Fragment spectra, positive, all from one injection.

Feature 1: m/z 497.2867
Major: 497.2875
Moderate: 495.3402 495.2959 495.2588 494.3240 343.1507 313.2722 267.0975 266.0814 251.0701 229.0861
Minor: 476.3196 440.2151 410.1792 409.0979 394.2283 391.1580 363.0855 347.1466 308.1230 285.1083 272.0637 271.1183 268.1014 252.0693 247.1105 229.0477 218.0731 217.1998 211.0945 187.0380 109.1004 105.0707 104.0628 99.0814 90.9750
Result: Ion formula probably C28H42NaO6+. Eluted at 8.6 min.

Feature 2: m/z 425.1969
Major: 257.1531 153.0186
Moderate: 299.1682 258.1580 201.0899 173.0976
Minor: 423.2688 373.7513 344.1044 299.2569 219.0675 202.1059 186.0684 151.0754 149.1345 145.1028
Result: Ion formula probably C25H29O6+. Likely class: Linear 1,3-diarylpropanoids. Confidence 0.69. Eluted at 7.8 min.
Peaks:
- 151.0754 C9H11O2+
- 153.0186 C7H5O4+
- 201.0899 C13H13O2+
- 257.1531 C17H21O2+

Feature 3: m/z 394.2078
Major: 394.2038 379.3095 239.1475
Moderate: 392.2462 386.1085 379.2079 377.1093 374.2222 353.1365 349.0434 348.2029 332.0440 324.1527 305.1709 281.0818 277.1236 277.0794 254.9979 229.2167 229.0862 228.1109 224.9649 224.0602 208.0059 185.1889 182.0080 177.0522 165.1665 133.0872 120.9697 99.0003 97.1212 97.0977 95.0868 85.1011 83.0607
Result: Losses from the precursor: CH2O2 to 348.2029. Fragments with one fitting formula: 85.1011 C6H13+, 83.0607 C4H7N2+. No formula scored well. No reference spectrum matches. Eluted at 6.9 min.

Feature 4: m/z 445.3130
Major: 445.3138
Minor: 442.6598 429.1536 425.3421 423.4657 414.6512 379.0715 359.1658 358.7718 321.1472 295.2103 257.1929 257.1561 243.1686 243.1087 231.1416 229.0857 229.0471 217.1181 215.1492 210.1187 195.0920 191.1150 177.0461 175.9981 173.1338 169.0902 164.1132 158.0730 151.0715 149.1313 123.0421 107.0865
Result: The ion is C22H46NaO7+. Another ion of the same compound would help confirm this. Eluted at 6.7 min.

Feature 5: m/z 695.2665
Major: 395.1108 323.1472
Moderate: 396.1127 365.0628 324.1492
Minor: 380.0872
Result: Formula candidates: C32H43N2O15+, score 0.22. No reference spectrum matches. Eluted at 5.7 min.

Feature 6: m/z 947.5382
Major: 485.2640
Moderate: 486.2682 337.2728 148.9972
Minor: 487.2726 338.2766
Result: Ion formula probably C46H86NaO14P2+. Confidence 0.85. Eluted at 8.0 min.
Peaks:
- 148.9972 C2H7NaO4P+
- 337.2728 C21H37O3+

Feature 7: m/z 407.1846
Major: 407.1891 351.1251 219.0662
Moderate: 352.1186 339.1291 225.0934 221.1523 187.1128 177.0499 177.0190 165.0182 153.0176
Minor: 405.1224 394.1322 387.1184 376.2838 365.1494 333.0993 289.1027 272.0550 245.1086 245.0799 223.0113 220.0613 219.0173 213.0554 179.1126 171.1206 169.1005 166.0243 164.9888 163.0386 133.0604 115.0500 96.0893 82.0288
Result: Fragments with one fitting formula: 169.1005 C13H13+, 82.0288 C4H4NO+. No formula scored well. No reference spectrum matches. Eluted at 8.4 min.

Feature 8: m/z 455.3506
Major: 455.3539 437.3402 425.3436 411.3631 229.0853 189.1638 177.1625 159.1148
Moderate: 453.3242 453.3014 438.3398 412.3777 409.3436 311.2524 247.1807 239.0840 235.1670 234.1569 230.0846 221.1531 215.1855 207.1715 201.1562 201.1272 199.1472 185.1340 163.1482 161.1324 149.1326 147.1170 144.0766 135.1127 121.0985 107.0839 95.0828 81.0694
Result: The ion is C30H47O3+. Eluted at 8.2 min.

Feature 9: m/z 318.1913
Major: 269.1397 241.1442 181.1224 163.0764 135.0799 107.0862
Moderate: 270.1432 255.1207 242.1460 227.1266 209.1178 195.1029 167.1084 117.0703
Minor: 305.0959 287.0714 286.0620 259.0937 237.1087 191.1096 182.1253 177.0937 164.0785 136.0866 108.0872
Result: Ion formula probably C15H28NO6+. Another ion of the same compound would help confirm this. Confidence 0.87. Eluted at 5.6 min.
Peaks:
- 107.0862 C8H11+
- 117.0703 C9H9+
- 135.0799 C9H11O+
- 181.1224 C11H17O2+
- 209.1178 C12H17O3+
- 227.1266 C12H19O4+
- 241.1442 C13H21O4+

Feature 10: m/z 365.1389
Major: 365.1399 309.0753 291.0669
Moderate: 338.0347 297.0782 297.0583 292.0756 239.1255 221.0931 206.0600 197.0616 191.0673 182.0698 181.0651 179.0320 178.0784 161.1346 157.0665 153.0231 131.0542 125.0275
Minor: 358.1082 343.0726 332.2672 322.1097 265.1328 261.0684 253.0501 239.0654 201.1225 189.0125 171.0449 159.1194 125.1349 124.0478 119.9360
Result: Ion formula probably C22H21O5+. A better scan would help confirm this. Eluted at 5.7 min.

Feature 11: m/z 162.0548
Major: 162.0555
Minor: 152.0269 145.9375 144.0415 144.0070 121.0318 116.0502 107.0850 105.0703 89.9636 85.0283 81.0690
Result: The ion is C9H8NO2+. Eluted at 7.3 min.

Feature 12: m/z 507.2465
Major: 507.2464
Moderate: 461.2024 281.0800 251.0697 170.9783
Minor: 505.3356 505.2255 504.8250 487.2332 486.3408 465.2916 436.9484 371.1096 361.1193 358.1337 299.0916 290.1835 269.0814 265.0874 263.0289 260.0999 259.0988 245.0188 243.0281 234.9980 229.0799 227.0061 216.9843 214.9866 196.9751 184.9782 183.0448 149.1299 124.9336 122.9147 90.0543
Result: Losses from the precursor: C2H6O to 461.2024. Fragments with one fitting formula: 90.0543 C3H8NO2+. No formula scored well. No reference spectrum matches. Eluted at 7.9 min.

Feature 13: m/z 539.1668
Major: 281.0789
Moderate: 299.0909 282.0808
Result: The ion is C30H28NaO8+. A better scan would help confirm this. Confidence 0.96. Eluted at 6.4 min.
Peaks:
- 299.0909 C17H15O5+

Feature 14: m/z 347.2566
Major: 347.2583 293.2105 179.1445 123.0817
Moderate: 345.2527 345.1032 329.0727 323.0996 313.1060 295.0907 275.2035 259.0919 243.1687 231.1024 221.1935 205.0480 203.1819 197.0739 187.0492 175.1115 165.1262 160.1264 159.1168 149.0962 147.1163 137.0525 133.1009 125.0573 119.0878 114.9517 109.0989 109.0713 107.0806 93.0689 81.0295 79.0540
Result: Fragments with one fitting formula: 159.1168 C12H15+, 149.0962 C10H13O+, 147.1163 C11H15+, 133.1009 C10H13+, 107.0806 C3H11N2O2+, 93.0689 C7H9+, 79.0540 C6H7+. No formula scored well. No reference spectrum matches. Eluted at 8.2 min.

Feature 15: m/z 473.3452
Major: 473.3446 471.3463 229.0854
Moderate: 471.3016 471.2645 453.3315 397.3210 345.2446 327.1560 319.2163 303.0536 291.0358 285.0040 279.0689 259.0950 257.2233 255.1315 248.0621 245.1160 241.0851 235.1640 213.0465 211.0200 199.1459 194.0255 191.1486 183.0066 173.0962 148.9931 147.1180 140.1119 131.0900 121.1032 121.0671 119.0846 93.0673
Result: Fragments with one fitting formula: 119.0846 C9H11+. No formula scored well. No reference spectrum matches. Eluted at 8.4 min.

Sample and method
Species: Citrus sinensis
Acquired on: maXis 4G
Study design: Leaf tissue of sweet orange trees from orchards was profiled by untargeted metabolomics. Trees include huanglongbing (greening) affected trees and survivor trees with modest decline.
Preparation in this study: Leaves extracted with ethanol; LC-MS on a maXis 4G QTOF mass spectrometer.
Material: leaf
Method: maXis 4G LC-MS
Extract: ethanol
Project: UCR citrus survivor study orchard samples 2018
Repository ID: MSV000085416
